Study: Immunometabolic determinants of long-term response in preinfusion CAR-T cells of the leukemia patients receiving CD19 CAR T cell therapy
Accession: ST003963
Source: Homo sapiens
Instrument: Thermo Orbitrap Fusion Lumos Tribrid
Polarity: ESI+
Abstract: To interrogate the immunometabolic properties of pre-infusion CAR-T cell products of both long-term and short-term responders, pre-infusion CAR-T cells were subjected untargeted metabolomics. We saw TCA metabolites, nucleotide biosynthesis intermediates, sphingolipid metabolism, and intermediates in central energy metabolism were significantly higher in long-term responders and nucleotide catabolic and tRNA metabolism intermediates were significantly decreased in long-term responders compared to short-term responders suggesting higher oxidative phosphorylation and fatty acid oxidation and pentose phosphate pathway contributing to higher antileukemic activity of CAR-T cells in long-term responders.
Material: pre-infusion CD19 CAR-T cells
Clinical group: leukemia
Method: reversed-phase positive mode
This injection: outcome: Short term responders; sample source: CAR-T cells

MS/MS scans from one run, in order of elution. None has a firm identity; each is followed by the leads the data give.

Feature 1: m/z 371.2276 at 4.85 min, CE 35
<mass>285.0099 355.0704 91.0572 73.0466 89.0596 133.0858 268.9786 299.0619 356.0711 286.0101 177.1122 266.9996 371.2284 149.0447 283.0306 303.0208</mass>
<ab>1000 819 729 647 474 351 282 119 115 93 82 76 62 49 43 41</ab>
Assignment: Ion formula C16H35O9+; adduct and structure open. Much of the strong signal is not assigned to this ion. The spectrum may be mixed.

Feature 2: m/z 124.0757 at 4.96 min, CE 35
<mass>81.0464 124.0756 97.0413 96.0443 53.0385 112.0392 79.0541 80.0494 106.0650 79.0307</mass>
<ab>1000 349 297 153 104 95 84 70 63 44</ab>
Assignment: Likely formula C7H9NO ([M+H]+, ion C7H10NO+). The spectrum may be mixed.

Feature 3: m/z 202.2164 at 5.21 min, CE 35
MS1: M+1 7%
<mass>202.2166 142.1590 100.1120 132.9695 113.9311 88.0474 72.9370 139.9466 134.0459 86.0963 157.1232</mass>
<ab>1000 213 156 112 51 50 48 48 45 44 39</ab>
<label>"C12H28NO+ (precursor)" "C9H20N+" "C6H14N+" "" "" "" "" "" "" "C5H12N+" ""</label>
Assignment: Ion formula probably C12H28NO+.

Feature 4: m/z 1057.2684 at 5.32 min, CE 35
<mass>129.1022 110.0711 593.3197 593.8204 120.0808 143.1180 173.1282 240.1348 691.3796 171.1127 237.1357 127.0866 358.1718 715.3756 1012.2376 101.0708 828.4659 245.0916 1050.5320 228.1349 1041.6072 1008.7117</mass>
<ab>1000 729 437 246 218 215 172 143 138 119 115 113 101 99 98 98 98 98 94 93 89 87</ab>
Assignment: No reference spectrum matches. No confident formula. Low-mass fragments fit 173.1282 C8H17N2O2+, 171.1127 C8H15N2O2+, 143.1180 C7H15N2O+, 129.1022 C6H13N2O+, 127.0866 C6H11N2O+, 120.0808 C8H10N+, 110.0711 C5H8N3+, 101.0708 C4H9N2O+. Possible markers: 120.0808 (phenylalanine immonium), 110.0711 (histidine immonium). The spectrum may be mixed.

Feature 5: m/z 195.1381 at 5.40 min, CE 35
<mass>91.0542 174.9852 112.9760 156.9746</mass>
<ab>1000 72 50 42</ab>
<label>"C7H7+" "" "" ""</label>
Assignment: Ion formula probably C12H19O2+. The spectrum may be mixed.

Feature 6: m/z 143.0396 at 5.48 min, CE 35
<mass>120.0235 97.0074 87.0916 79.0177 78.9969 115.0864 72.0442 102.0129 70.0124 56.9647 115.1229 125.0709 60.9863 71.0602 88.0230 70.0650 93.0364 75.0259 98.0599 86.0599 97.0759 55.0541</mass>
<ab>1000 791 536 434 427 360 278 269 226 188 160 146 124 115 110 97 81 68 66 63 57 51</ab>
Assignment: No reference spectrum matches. No confident formula. Low-mass fragments fit 98.0599 C5H8NO+, 72.0442 C3H6NO+, 70.0650 C4H8N+. The spectrum may be mixed.

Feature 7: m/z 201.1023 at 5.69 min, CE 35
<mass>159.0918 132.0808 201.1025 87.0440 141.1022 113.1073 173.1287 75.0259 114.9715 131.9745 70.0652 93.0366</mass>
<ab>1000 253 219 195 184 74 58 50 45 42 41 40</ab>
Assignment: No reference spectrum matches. No confident formula. Losses from the precursor: C2H2O to 159.0918. Low-mass fragments fit 159.0918 C10H11N2+, 132.0808 C9H10N+. Possible markers: 159.0918 (tryptophan immonium). The spectrum may be mixed.

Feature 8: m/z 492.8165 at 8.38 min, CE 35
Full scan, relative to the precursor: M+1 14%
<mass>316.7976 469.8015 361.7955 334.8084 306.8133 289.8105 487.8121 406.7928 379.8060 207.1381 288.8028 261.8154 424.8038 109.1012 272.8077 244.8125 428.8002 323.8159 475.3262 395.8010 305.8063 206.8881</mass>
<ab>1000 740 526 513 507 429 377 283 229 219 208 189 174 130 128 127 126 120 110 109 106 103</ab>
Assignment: Reads as inorganic or metal-containing ion.

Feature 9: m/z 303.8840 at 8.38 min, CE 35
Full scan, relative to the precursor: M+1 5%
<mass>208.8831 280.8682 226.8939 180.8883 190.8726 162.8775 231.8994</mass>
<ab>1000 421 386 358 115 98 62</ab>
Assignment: Reads as inorganic or metal-containing ion.

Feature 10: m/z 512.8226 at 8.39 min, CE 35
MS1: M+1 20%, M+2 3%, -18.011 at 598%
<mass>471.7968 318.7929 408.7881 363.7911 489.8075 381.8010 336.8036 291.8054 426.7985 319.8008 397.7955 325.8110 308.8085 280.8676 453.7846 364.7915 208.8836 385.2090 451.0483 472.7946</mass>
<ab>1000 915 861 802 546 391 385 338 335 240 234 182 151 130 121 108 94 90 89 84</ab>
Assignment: Reads as inorganic or metal-containing ion.

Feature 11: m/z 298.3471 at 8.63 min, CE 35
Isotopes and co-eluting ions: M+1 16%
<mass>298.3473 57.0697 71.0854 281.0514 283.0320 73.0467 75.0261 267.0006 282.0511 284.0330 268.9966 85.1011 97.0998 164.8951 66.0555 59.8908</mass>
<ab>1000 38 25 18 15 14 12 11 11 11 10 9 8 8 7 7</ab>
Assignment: Ion formula probably C20H44N+.

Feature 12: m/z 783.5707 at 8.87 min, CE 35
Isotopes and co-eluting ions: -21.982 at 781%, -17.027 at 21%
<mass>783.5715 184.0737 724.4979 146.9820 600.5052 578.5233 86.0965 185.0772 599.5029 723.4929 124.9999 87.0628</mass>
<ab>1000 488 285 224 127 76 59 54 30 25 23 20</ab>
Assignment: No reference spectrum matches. No confident formula. Losses from the precursor: C3H9N to 724.4979. Low-mass fragments fit 86.0965 C5H12N+.

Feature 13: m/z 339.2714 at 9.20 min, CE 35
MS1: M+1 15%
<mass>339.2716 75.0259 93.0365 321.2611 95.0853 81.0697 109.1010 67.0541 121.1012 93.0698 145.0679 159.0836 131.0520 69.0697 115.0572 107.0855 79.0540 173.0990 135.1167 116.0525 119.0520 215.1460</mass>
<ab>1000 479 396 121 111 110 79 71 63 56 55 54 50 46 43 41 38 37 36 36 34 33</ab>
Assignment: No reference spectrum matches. Formula candidates: C21H39OS+ (97% of fragment height). If C21H39OS+: main product ions: 321.2611 C21H37S+, 215.1460 C12H23OS+, 173.0990 C9H17OS+, 159.0836 C8H15OS+, 145.0679 C7H13OS+, 135.1167 C10H15+, 131.0520 C6H11OS+, 121.1012 C9H13+, 119.0520 C5H11OS+, 115.0572 C6H11S+, 109.1010 C8H13+, 107.0855 C8H11+, 95.0853 C7H11+, 93.0698 C7H9+, 93.0365 C3H9OS+, 81.0697 C6H9+, 79.0540 C6H7+, 75.0259 C3H7S+, 69.0697 C5H9+, 67.0541 C5H7+. Losses from the precursor: H2O to 321.2611.

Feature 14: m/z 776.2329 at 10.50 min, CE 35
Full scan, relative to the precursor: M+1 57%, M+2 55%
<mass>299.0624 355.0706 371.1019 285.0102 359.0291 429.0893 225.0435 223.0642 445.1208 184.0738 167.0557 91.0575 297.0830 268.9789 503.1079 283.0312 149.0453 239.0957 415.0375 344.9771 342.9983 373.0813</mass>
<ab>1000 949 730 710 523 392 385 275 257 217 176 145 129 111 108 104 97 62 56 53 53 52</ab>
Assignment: Reads as siloxane background ion.

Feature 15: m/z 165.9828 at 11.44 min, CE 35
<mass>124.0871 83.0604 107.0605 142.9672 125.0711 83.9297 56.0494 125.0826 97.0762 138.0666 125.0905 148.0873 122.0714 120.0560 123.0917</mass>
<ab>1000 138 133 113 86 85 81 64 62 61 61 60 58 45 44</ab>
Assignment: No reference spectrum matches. No confident formula. The spectrum may be mixed.

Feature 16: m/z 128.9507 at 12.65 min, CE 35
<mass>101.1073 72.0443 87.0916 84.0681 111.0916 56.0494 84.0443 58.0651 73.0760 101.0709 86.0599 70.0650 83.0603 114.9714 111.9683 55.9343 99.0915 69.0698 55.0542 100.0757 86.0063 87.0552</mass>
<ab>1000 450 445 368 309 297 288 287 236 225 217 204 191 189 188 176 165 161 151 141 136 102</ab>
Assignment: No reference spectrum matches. No confident formula. The spectrum may be mixed.

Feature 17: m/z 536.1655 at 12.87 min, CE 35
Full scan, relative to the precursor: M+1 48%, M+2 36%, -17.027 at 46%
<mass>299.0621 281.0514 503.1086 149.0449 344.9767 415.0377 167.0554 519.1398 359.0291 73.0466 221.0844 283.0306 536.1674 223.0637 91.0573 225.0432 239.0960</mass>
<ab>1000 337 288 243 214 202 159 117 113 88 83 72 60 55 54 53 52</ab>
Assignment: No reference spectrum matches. No confident formula. Losses from the precursor: NH3 to 519.1398. Low-mass fragments fit 149.0449 C5H9O5+.

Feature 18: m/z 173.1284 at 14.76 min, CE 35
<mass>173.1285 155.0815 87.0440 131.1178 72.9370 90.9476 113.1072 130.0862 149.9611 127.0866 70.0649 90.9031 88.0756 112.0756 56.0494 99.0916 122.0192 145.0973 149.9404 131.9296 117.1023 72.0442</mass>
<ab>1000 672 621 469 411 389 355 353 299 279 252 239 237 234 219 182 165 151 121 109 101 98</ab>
<label>"C8H17N2O2+ (precursor)" "" "C4H7O2+" "C6H15N2O+" "" "" "C6H13N2+" "C6H12NO2+" "" "C6H11N2O+" "C4H8N+" "" "C4H10NO+" "C6H10NO+" "C3H6N+" "C5H11N2+" "" "C6H13N2O2+" "" "" "C5H13N2O+" "C3H6NO+"</label>
Assignment: Ion formula probably C8H17N2O2+. This spectrum alone may not be enough to confirm it. The spectrum may be mixed.
Structure candidates for C8H16N2O2 [M+H]+, most likely first: 18% 2-piperazin-1-ylethyl acetate, CC(=O)OCCN1CCNCC1 | 4% 1-[4-(2-hydroxyethyl)piperazin-1-yl]ethanone, CC(=O)N1CCN(CCO)CC1 | 78% other
